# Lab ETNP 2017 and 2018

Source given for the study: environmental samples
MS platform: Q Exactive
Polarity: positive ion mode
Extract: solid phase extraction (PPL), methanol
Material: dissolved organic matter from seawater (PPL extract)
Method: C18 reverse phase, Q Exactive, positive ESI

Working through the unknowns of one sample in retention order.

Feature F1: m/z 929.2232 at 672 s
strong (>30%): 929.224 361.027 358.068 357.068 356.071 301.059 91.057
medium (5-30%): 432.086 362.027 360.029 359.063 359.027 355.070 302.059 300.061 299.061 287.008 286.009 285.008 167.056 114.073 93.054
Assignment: Fragments with one fitting formula: 93.054 C3H9O3+.

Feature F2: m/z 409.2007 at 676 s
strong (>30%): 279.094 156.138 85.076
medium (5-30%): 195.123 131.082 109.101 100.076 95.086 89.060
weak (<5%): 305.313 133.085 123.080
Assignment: Fragments with one fitting formula: 156.138 C9H18NO+, 131.082 C5H11N2O2+, 109.101 C8H13+, 100.076 C5H10NO+, 95.086 C7H11+, 89.060 C4H9O2+, 85.076 C4H9N2+.

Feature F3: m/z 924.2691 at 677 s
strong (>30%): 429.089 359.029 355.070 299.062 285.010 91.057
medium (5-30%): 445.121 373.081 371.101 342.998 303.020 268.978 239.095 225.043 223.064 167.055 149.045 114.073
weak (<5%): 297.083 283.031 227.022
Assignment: Reads as siloxane background ion. Estimated probability 0.95.
